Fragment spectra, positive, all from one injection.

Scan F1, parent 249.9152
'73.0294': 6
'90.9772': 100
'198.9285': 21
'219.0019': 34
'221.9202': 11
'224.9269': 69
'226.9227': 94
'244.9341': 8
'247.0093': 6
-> Likely inorganic or metal-containing ion. (p = 0.80). It comes off at 7.6 min.

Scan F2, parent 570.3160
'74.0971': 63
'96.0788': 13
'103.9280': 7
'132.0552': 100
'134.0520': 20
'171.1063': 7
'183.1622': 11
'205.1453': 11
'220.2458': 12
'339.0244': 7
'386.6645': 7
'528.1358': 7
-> Low-mass fragments fit 74.0971 C4H12N+. Tentative formulas, best first: C27H50NNaO8P+ (score 0.10, explains 51%). It comes off at 7.9 min.

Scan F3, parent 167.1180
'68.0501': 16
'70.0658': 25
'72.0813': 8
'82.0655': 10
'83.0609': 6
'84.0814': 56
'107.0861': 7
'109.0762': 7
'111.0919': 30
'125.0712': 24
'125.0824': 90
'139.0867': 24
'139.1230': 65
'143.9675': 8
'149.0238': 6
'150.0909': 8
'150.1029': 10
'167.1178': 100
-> Ion formula C9H15N2O+; adduct and structure open. (p = 0.99). It comes off at 8.6 min.
Peaks: m/z 68.0501 C4H6N+ (C5H9NO lost); m/z 70.0658 C4H8N+ (C5H7NO lost); m/z 72.0813 C4H10N+ (C5H5NO lost); m/z 82.0655 C5H8N+ (C4H7NO lost); m/z 83.0609 C4H7N2+ (C5H8O lost); m/z 84.0814 C5H10N+ (C4H5NO lost); m/z 107.0861 C8H11+ (CH4N2O lost); m/z 109.0762 C6H9N2+ (C3H6O lost); m/z 111.0919 C6H11N2+ (C3H4O lost); m/z 125.0712 C6H9N2O+ (C3H6 lost); m/z 139.0867 C7H11N2O+ (C2H4 lost); m/z 139.1230 C8H15N2+ (CO lost); m/z 150.0909 C9H12NO+ (NH3 lost); m/z 167.1178 precursor

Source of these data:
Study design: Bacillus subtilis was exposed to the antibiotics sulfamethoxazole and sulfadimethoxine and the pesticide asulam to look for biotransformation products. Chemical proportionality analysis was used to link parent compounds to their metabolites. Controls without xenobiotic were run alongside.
Run type: pooled QC
Study: ChemProp2-Xenobiotic Metabolism
Accession: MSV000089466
